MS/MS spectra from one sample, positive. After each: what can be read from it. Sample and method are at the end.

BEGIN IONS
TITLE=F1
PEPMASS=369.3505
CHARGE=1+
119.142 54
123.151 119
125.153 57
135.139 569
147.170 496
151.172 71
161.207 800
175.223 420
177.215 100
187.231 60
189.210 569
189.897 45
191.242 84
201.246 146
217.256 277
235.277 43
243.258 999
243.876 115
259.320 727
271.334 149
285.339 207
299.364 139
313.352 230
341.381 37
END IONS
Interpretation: Composition C27H45+; not identified further. A better scan would help confirm this. Some main peaks are unassigned, so the spectrum may be mixed. Observed at 50.8 min.

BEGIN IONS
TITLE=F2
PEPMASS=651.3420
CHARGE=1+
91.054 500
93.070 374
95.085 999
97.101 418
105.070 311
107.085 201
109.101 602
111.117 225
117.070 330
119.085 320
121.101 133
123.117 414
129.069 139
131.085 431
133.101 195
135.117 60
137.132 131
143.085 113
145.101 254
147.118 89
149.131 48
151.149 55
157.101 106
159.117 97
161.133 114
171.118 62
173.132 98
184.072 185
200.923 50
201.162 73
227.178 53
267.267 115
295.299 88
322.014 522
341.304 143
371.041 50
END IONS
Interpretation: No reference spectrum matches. Formula: undetermined. Small ions: 173.132 C13H17+, 161.133 C12H17+, 159.117 C12H15+, 157.101 C12H13+, 151.149 C11H19+, 147.118 C11H15+, 145.101 C11H13+, 143.085 C11H11+, 137.132 C10H17+, 135.117 C10H15+, 133.101 C10H13+, 131.085 C10H11+, 129.069 C10H9+, 123.117 C9H15+, 121.101 C9H13+, 119.085 C9H11+, 117.070 C9H9+, 111.117 C8H15+, 109.101 C8H13+, 107.085 C8H11+, 105.070 C8H9+, 97.101 C7H13+, 95.085 C7H11+, 93.070 C7H9+, 91.054 C7H7+. Observed at 50.9 min.

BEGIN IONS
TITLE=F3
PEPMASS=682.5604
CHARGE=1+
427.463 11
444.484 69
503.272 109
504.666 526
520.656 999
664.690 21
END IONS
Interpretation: Composition C40H76NO7+; not identified further. A better scan would help confirm this. Some main peaks are unassigned, so the spectrum may be mixed. Observed at 51.9 min.

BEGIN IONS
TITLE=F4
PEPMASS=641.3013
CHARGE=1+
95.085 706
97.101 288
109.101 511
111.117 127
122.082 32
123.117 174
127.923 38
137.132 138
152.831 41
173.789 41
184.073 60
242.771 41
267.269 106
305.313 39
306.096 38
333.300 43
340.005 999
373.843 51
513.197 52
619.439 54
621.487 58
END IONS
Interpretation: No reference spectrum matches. Formula: undetermined. Small ions: 137.132 C10H17+, 123.117 C9H15+, 111.117 C8H15+, 109.101 C8H13+, 97.101 C7H13+, 95.085 C7H11+. Observed at 52.2 min.

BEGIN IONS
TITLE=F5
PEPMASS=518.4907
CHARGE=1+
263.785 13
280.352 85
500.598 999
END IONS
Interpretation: Composition C34H64NO2+; not identified further. A better scan would help confirm this. Some main peaks are unassigned, so the spectrum may be mixed. Observed at 52.7 min.

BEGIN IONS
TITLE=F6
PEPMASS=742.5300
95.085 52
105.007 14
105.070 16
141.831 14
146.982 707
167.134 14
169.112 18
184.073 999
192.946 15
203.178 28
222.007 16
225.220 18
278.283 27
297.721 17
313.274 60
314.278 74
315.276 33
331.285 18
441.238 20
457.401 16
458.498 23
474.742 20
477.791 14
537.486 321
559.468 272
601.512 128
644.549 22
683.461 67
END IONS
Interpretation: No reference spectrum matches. Ranked ion formulas (unconfirmed): C39H78NNaO8P+, score 0.21. Neutral losses: C2H8NO4P to 601.512. Small ions: 95.085 C7H11+. Observed at 53.1 min.

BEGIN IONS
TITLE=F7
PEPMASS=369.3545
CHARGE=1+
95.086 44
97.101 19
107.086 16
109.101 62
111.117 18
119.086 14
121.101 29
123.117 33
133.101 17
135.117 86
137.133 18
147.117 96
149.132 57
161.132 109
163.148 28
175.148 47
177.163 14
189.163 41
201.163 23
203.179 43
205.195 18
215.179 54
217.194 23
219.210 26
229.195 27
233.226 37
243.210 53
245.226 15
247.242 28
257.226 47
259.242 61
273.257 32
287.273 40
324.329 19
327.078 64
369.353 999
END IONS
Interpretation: Tentatively Cholesterol, CC(C)CCCC(C)C1CCC2C3CC=C4CC(O)CCC4(C)C3CCC12C or a related isomer (C27H46O, [M+H-H2O]+). Estimated probability 0.61. Observed at 53.2 min.
Candidates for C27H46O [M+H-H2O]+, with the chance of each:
- 0.31 Cholesterol, CC(C)CCCC(C)C1CCC2C3CC=C4CC(O)CCC4(C)C3CCC12C
- 0.69 other
Fragment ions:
- 95.086 C7H11+
- 97.101 C7H13+
- 107.086 C8H11+
- 109.101 C8H13+
- 111.117 C8H15+
- 119.086 C9H11+
- 121.101 C9H13+
- 123.117 C9H15+
- 133.101 C10H13+
- 135.117 C10H15+
- 137.133 C10H17+
- 147.117 C11H15+
- 149.132 C11H17+
- 161.132 C12H17+
- 163.148 C12H19+
- 175.148 C13H19+
- 177.163 C13H21+
- 189.163 C14H21+
- 201.163 C15H21+
- 203.179 C15H23+
- 205.195 C15H25+
- 215.179 C16H23+
- 217.194 C16H25+
- 219.210 C16H27+
- 229.195 C17H25+
- 233.226 C17H29+
- 243.210 C18H27+
- 245.226 C18H29+
- 247.242 C18H31+
- 257.226 C19H29+
- 259.242 C19H31+
- 273.257 C20H33+
- 287.273 C21H35+
- 369.353 precursor

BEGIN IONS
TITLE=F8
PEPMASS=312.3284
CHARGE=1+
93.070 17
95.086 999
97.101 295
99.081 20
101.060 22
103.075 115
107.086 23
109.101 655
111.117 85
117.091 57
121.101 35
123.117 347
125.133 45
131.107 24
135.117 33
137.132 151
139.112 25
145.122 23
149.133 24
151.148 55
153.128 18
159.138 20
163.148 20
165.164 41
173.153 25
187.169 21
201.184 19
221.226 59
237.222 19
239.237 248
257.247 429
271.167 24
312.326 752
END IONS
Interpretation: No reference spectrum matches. Formula: undetermined. Small ions: 111.117 C8H15+, 109.101 C8H13+, 97.101 C7H13+, 95.086 C7H11+. Observed at 53.2 min.

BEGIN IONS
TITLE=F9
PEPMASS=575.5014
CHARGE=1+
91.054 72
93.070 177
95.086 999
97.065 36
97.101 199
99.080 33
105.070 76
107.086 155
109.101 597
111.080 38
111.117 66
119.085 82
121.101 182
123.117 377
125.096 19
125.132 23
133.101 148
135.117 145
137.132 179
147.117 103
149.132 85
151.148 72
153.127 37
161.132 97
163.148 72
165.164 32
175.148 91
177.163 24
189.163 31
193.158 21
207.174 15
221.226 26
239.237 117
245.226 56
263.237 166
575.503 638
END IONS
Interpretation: Ion formula probably C37H67O4+. Estimated probability 0.56. Observed at 53.4 min.
Fragment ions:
- 91.054 C7H7+
- 93.070 C7H9+
- 95.086 C7H11+
- 97.101 C7H13+
- 105.070 C8H9+
- 107.086 C8H11+
- 109.101 C8H13+
- 111.117 C8H15+
- 119.085 C9H11+
- 121.101 C9H13+
- 123.117 C9H15+
- 133.101 C10H13+
- 135.117 C10H15+
- 137.132 C10H17+
- 147.117 C11H15+
- 149.132 C11H17+
- 151.148 C11H19+
- 161.132 C12H17+
- 163.148 C12H19+
- 175.148 C13H19+
- 239.237 C16H31O+
- 245.226 C18H29+
- 263.237 C18H31O+
- 575.503 precursor

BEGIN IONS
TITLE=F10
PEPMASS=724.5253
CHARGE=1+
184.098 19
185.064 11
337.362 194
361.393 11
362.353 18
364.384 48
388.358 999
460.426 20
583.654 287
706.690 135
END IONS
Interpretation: A weak lead: PE O-36:5, C41H74NO7P, [M+H]+. A better scan would help confirm this. Estimated probability 0.51. Observed at 53.4 min.
Fragment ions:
- 388.358 C26H46NO+

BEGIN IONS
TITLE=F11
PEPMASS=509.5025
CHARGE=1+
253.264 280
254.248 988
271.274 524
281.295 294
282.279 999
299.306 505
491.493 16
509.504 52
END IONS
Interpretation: Likely N-[2-(tetradecanoylamino)ethyl]hexadecanamide, CCCCCCCCCCCCCCCC(=O)NCCNC(=O)CCCCCCCCCCCCC or a close isomer (C32H64N2O2, [M+H]+). Estimated probability 0.79. Observed at 53.6 min.
Candidates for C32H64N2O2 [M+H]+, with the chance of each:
- 0.79 N-[2-(tetradecanoylamino)ethyl]hexadecanamide, CCCCCCCCCCCCCCCC(=O)NCCNC(=O)CCCCCCCCCCCCC
- 0.21 other
Fragment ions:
- 253.264 C16H33N2+
- 254.248 C16H32NO+
- 271.274 C16H35N2O+
- 281.295 C18H37N2+
- 282.279 C18H36NO+
- 299.306 C18H39N2O+
- 509.504 precursor

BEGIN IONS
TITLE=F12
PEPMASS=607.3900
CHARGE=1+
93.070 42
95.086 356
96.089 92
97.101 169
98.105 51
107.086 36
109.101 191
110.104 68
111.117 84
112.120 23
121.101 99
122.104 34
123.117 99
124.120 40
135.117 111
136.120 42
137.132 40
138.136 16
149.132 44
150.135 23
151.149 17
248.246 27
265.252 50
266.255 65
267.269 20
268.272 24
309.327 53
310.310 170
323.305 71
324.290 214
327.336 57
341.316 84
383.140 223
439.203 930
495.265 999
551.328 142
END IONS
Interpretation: Ion C38H56O4P+, likely [M+H]+ of C38H55O4P; structure open. Estimated probability 0.89. Observed at 53.6 min.
Candidates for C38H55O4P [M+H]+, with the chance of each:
- 0.15 CC(C)(C)c1ccc(OP(=O)(Oc2ccc(C(C)(C)C)cc2C(C)(C)C)Oc2ccc(C(C)(C)C)cc2C(C)(C)C)cc1 (in silico)
- 0.04 (2-tert-butylphenyl) bis(2,4-ditert-butylphenyl) phosphate, CC(C)(C)c1ccc(OP(=O)(Oc2ccccc2C(C)(C)C)Oc2ccc(C(C)(C)C)cc2C(C)(C)C)c(C(C)(C)C)c1
- 0.81 other
Fragment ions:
- 93.070 C7H9+
- 95.086 C7H11+
- 97.101 C7H13+
- 109.101 C8H13+
- 111.117 C8H15+
- 121.101 C9H13+
- 123.117 C9H15+
- 135.117 C10H15+
- 137.132 C10H17+
- 149.132 C11H17+
- 265.252 C18H33O+
- 383.140 C22H24O4P+
- 439.203 C26H32O4P+
- 495.265 C30H40O4P+
- 551.328 C34H48O4P+

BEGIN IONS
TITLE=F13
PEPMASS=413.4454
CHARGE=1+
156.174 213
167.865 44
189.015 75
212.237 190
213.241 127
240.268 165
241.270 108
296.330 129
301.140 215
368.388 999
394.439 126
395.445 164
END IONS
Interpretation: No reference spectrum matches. Ranked ion formulas (unconfirmed): C26H57N2O+, score 0.53. If right, neutral C26H56N2O, [M+H]+. Under C26H57N2O+: assigned ions: 368.388 C24H50NO+, 296.330 C20H42N+, 240.268 C16H34N+, 212.237 C14H30N+, 156.174 C10H22N+. Neutral losses: C2H7N to 368.388. Observed at 53.7 min.

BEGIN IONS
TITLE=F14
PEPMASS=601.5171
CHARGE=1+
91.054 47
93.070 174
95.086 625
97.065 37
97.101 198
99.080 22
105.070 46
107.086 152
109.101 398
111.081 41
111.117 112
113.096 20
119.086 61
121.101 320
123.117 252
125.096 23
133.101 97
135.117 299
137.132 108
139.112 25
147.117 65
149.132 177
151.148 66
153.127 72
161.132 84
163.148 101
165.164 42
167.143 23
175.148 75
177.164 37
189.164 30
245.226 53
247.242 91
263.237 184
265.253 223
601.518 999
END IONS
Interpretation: Ion C39H69O4+, likely [M+H-H2O]+ of C39H70O5; structure open. Estimated probability 0.84. Observed at 53.9 min.
Fragment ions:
- 91.054 C7H7+
- 93.070 C7H9+
- 95.086 C7H11+
- 97.065 C6H9O+
- 97.101 C7H13+
- 105.070 C8H9+
- 107.086 C8H11+
- 109.101 C8H13+
- 111.081 C7H11O+
- 111.117 C8H15+
- 119.086 C9H11+
- 121.101 C9H13+
- 123.117 C9H15+
- 133.101 C10H13+
- 135.117 C10H15+
- 137.132 C10H17+
- 139.112 C9H15O+
- 147.117 C11H15+
- 149.132 C11H17+
- 151.148 C11H19+
- 153.127 C10H17O+
- 161.132 C12H17+
- 163.148 C12H19+
- 165.164 C12H21+
- 175.148 C13H19+
- 177.164 C13H21+
- 189.164 C14H21+
- 245.226 C18H29+
- 247.242 C18H31+
- 263.237 C18H31O+
- 265.253 C18H33O+
- 601.518 precursor

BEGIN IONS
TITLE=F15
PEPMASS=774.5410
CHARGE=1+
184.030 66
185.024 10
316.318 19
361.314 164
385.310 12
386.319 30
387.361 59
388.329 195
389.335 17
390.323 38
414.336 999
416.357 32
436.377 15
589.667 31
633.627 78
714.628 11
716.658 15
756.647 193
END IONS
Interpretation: Composition C45H77NO7P+; not identified further. Class: Glycerophospholipids. A better scan would help confirm this. Estimated probability 0.95. Observed at 54.0 min.
Fragment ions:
- 387.361 C27H47O+
- 414.336 C27H44NO2+

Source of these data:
Sample origin: Mus musculus; MERS coronavirus
Instrument: LTQ Orbitrap Velos
Material: lung
Time: day 4
Dose: 5x10^6 pfu
Treatment: icMERS-CoV MA1 infection, 5x10^6 pfu
Strain: C57BL/6J-hDPP4
Method: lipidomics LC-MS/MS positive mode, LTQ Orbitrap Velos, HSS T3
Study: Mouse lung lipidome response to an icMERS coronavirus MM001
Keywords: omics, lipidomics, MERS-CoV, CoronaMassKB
